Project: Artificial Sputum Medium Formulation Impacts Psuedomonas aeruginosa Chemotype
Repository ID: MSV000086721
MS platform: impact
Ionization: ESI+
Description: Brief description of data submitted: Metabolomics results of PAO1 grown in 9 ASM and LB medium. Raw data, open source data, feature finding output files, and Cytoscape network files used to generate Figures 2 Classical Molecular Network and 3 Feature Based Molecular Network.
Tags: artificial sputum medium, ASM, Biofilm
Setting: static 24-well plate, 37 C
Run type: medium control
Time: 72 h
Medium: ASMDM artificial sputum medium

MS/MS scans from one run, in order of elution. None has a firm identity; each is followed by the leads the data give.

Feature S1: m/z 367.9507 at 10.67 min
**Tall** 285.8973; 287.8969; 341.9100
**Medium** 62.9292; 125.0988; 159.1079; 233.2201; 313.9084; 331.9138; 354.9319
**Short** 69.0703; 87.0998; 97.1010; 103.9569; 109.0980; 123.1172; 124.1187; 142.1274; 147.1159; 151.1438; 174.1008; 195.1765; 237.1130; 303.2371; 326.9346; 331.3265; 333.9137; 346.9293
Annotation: Reads as inorganic or metal-containing ion. This scan alone may not settle the call. Confidence 0.68.

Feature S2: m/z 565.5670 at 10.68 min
**Tall** 282.2789 [C18H36NO+]; 299.3065 [C18H39N2O+]; 310.3111 [C20H40NO+]
**Medium** 264.2698; 281.2944 [C18H37N2+]; 283.2834; 300.3057; 309.3276; 311.3146; 327.3378 [C20H43N2O+]; 565.5649 [precursor]
**Short** 85.0633; 139.0731; 177.0920; 258.1686; 265.2715; 284.2885; 298.3406; 312.3166; 313.0940; 318.9231; 329.3622; 353.9385; 376.2080; 525.8963; 529.8862; 548.5414; 563.3710
Annotation: [M+H]+ of C36H72N2O2; probably N-[2-(hexadecanoylamino)ethyl]octadecanamide, CCCCCCCCCCCCCCCCCC(=O)NCCNC(=O)CCCCCCCCCCCCCCC or a near isomer. Confidence 0.71.
Chance of each structure for C36H72N2O2 [M+H]+: N-[2-(hexadecanoylamino)ethyl]octadecanamide, CCCCCCCCCCCCCCCCCC(=O)NCCNC(=O)CCCCCCCCCCCCCCC, p=0.71 | something else, p=0.29

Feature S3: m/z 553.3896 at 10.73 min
**Tall** 313.1810; 553.3903 [precursor]
**Medium** 314.1844
**Short** 263.1991 [C17H27O2+]; 315.1817; 551.6306
Annotation: C30H58NaO5S+; most likely C30H58O5S as [M+Na]+. No structure assigned. Confidence 0.71.
Chance of each structure for C30H58O5S [M+Na]+: Didodecyl 3,3'-sulphinylbispropionate, CCCCCCCCCCCCOC(=O)CC[S+]([O-])CCC(=O)OCCCCCCCCCCCC, p=0.37 | something else, p=0.63

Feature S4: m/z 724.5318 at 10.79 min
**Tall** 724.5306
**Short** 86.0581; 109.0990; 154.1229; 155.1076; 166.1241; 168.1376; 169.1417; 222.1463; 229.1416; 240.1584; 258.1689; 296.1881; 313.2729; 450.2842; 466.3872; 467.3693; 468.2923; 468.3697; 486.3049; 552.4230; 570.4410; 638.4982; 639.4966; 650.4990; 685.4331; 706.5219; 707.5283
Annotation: Precursor loses H2O to 706.5219. Formula: undetermined. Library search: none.

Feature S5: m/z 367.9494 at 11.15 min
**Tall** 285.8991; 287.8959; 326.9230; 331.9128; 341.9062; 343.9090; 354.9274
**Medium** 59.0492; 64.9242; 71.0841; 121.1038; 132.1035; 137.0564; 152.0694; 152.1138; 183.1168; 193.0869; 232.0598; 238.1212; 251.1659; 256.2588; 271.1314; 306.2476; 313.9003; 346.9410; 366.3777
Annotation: Formula: undetermined. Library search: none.

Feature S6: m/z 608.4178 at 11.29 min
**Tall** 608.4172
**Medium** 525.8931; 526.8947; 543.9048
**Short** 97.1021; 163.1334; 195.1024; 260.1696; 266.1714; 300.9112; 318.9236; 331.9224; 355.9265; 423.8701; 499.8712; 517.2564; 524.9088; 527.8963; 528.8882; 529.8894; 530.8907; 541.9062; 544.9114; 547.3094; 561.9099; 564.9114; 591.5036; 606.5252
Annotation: Best ion formula, uncertain: C36H60NNaO3P+. Another ion of the same compound would help confirm this.

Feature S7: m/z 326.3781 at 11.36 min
**Tall** 326.3782 [precursor]
**Medium** 186.2217 [C12H28N+]
**Short** 58.0663; 80.9458; 114.0532; 123.0421; 137.0569; 148.0761; 175.0785; 181.0445; 184.2016; 187.2247; 221.1044; 265.0028; 268.2624; 293.1292; 310.3452 [C21H44N+]
Annotation: [M]+ of C22H48N; probably Didecyl-dimethylammonium, CCCCCCCCCC[N+](C)(C)CCCCCCCCCC or a near isomer. Confidence 0.82.
Chance of each structure for C22H48N [M]+: Didecyl-dimethylammonium, CCCCCCCCCC[N+](C)(C)CCCCCCCCCC, p=0.34 | decyl-dimethyl-(8-methylnonyl)azanium, CCCCCCCCCC[N+](C)(C)CCCCCCCC(C)C, p=0.03 | something else, p=0.63

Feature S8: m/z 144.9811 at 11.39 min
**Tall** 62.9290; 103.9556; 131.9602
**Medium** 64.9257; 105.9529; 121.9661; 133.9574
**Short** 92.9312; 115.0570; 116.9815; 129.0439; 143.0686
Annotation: Reads as inorganic or metal-containing ion. Confidence 0.80.

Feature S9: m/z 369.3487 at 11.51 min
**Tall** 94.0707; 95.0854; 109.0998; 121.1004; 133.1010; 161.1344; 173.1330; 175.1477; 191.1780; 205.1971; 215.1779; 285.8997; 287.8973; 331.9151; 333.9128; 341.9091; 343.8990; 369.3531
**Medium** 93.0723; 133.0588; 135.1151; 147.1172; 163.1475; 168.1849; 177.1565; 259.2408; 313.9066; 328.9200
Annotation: Best ion formula, uncertain: C27H45+. This scan alone may not settle the call.

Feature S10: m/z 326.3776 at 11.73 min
**Tall** 326.3773 [precursor]
**Medium** 186.2215 [C12H28N+]
**Short** 70.0647; 85.0983; 121.0595; 168.0917; 178.1223; 183.0623; 184.2067; 187.2236; 223.9742; 227.0861; 240.1380; 241.9835; 245.0693; 245.9587; 252.0935; 285.1120
Annotation: C22H48N+; most likely C22H48N as [M]+. No structure assigned. Confidence 0.80.
Chance of each structure for C22H48N [M]+: Didecyl-dimethylammonium, CCCCCCCCCC[N+](C)(C)CCCCCCCCCC, p=0.30 | something else, p=0.70

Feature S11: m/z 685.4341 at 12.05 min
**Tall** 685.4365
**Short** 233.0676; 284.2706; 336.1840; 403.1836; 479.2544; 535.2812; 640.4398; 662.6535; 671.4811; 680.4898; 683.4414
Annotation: The ion is C42H63NaO4P+. Another ion of the same compound would help confirm this.

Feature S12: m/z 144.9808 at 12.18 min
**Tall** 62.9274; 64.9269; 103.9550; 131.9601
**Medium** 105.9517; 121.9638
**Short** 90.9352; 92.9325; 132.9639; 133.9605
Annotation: Reads as inorganic or metal-containing ion. Confidence 0.80.

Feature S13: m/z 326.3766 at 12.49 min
**Tall** 326.3762 [precursor]
**Medium** 186.2200 [C12H28N+]
**Short** 90.9776; 139.0354; 157.0788; 161.0171; 184.2076; 187.2241; 191.1167; 192.0629; 193.0807; 199.0988; 209.0776; 222.1202; 227.0961; 229.1007; 241.1778; 245.9628; 246.1042; 255.1138; 267.2595; 273.9642; 285.2383; 286.9803; 307.1543
Annotation: [M]+ of C22H48N; probably Didecyl-dimethylammonium, CCCCCCCCCC[N+](C)(C)CCCCCCCCCC or a near isomer. Confidence 0.82.
Chance of each structure for C22H48N [M]+: Didecyl-dimethylammonium, CCCCCCCCCC[N+](C)(C)CCCCCCCCCC, p=0.34 | something else, p=0.66

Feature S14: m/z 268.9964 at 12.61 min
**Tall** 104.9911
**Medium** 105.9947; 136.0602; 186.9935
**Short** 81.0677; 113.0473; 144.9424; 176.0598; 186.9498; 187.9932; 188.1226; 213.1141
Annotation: Likely salt cluster ion: C6H9O6Na4+. Confidence 0.97.

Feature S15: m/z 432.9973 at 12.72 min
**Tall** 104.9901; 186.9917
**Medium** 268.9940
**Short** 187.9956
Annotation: Likely salt cluster ion: C10H15O10Na6+. Confidence 0.87.

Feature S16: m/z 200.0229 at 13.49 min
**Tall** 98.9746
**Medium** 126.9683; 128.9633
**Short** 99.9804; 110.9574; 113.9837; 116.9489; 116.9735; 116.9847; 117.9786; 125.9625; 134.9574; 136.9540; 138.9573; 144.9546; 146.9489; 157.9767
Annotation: Reads as inorganic or metal-containing ion. Confidence 0.80.

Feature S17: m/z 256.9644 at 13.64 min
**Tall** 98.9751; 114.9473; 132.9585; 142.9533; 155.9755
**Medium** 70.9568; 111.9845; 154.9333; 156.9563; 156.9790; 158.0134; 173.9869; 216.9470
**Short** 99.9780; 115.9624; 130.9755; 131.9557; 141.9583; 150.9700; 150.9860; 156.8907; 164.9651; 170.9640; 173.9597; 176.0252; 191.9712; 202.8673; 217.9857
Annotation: Reads as inorganic or metal-containing ion. Confidence 0.80.

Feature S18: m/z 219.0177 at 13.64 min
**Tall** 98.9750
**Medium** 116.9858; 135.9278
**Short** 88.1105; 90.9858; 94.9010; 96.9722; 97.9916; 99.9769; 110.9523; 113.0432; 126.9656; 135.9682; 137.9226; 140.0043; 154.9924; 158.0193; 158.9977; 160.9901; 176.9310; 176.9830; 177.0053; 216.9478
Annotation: Reads as inorganic or metal-containing ion. Confidence 0.80.

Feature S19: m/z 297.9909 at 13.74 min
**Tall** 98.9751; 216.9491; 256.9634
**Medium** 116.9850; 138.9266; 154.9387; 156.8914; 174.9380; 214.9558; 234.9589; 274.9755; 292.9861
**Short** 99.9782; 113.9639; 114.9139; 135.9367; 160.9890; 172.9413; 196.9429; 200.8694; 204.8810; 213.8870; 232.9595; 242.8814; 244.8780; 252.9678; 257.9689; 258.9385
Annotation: Reads as inorganic or metal-containing ion. Confidence 0.80.
